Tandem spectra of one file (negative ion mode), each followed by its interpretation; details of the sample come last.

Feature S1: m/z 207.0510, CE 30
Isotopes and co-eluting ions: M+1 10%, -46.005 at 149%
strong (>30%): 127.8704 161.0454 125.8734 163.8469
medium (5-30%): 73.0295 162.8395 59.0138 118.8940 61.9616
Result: Composition C7H11O7-; not identified further. Some main peaks are unassigned, so the spectrum may be mixed. RT 335 s.

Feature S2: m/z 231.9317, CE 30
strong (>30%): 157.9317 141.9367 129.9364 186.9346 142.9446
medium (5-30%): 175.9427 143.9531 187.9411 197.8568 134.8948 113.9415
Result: Likely inorganic or metal-containing ion. RT 335 s.

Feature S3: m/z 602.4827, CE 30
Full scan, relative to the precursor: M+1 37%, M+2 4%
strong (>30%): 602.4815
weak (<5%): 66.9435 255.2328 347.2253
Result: Best ion formula, uncertain: C34H68NO5S-. RT 334 s.

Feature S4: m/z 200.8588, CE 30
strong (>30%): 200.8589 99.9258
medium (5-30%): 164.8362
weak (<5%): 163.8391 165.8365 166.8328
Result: Likely inorganic or metal-containing ion. RT 335 s.

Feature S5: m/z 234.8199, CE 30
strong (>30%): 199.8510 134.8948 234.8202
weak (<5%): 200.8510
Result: Likely inorganic or metal-containing ion. RT 332 s.

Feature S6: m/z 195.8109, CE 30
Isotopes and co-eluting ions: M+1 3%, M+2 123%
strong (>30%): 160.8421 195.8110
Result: Likely inorganic or metal-containing ion. RT 331 s.

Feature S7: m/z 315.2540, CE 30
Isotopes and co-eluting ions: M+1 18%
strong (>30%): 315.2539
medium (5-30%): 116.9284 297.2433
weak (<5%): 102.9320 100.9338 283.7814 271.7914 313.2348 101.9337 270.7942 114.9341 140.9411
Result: C18H35O4-; most likely C18H36O4 as [M-H]-. No structure assigned. RT 335 s.

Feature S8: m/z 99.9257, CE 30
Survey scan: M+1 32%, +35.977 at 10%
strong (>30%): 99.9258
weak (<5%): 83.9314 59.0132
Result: Likely inorganic or metal-containing ion. A better scan would help confirm this. RT 332 s.

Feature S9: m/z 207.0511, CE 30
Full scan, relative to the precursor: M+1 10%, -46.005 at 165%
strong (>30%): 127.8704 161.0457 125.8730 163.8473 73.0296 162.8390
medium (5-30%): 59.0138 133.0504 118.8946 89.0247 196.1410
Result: Composition C7H11O7-; not identified further. Some main peaks are unassigned, so the spectrum may be mixed. RT 330 s.

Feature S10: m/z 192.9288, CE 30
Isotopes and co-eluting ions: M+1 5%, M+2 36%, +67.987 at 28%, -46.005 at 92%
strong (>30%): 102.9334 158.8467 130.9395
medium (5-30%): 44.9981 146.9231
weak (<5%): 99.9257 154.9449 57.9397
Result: Likely inorganic or metal-containing ion. RT 333 s.

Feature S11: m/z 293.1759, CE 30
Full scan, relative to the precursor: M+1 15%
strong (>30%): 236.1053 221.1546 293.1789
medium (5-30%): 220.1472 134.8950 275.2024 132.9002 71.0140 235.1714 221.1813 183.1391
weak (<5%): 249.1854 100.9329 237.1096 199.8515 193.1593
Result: Tentative formulas, best first: C17H25O4- (score 0.93, explains 58%). If C17H25O4-: peaks explained: 249.1854 C16H25O2-, 235.1714 C15H23O2-, 221.1546 C14H21O2-, 183.1391 C11H19O2-, 71.0140 C3H3O2-. RT 330 s.

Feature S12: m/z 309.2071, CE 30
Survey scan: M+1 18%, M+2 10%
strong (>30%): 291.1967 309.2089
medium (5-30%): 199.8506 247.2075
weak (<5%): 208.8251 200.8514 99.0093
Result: A weak lead: FA 18:3;O2, C18H30O4, [M-H]-. RT 332 s.
Assigned peaks: 309.2089 precursor | 291.1967 C18H27O3- loss of H2O | 247.2075 C17H27O- loss of CH2O3

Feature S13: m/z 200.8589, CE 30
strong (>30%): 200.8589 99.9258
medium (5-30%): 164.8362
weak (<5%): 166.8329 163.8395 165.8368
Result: Likely inorganic or metal-containing ion. RT 331 s.

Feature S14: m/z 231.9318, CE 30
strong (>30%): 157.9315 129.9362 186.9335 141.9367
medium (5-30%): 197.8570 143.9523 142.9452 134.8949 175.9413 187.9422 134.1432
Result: Likely inorganic or metal-containing ion. RT 330 s.

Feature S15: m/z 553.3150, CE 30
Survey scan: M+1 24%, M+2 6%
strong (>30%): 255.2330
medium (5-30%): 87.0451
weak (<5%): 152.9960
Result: Best ion formula, uncertain: C26H50O10P-. RT 333 s.
Assigned peaks: 255.2330 C16H31O2- | 87.0451 C4H7O2-

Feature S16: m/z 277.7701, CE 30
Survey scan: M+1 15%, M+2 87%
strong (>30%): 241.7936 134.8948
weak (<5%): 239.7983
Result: Likely inorganic or metal-containing ion. RT 330 s.

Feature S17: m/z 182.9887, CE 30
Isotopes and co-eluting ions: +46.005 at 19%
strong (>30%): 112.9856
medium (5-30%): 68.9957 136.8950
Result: Likely inorganic or metal-containing ion. RT 331 s.

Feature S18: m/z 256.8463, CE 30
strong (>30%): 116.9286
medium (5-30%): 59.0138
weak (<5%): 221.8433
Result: Likely inorganic or metal-containing ion. RT 332 s.

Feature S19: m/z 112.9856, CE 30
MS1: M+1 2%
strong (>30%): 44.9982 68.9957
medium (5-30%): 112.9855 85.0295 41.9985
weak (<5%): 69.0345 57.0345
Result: Composition C2F3O2-; not identified further. RT 331 s.

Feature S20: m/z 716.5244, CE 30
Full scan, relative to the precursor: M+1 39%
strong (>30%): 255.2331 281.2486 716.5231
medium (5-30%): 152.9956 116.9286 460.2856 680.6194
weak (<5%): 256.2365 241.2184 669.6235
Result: C39H75NO8P-; most likely C39H76NO8P as [M-H]-. No structure assigned. RT 331 s.
Assigned peaks: 716.5231 precursor | 281.2486 C18H33O2- | 255.2331 C16H31O2- | 152.9956 C3H6O5P-
Structure candidates for C39H76NO8P [M-H]-, most likely first: LNAPE 16:0/N-18:1, CCCCCCCCC=CCCCCCCCC(=O)NCCOP(=O)(O)OCC(O)COC(=O)CCCCCCCCCCCCCCC (0.24) | CCCCCCC=CCCCCCCCCCC(=O)OCC(O)COP(=O)(O)OCCNC(=O)CCCCCCCCCCCCCCC (0.03) | not listed (0.73)

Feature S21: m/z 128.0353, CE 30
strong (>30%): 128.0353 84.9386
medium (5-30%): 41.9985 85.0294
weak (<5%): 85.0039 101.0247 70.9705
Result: Composition C5H6NO3-; not identified further. RT 332 s.

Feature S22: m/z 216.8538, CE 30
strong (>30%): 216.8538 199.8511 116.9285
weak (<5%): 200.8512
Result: Likely inorganic or metal-containing ion. RT 333 s.

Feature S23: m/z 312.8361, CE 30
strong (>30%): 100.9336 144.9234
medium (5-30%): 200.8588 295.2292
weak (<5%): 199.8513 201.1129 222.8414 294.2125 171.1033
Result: Likely inorganic or metal-containing ion. RT 333 s.

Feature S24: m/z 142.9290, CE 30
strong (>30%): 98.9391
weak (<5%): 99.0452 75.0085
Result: Likely inorganic or metal-containing ion. RT 331 s.

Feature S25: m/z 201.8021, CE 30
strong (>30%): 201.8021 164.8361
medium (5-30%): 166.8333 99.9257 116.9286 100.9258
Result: Likely inorganic or metal-containing ion. RT 332 s.

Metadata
Sample origin: Lacticaseibacillus casei
Instrument: Thermo Orbitrap Exploris 120
Material: bacterial cells
Method: negative ion mode, reversed phase
Dose: 1.5 mM
Time: 2 hours
Genotype: wild type
Treatment: hydrogen peroxide oxidative stress
Medium: MRS
Data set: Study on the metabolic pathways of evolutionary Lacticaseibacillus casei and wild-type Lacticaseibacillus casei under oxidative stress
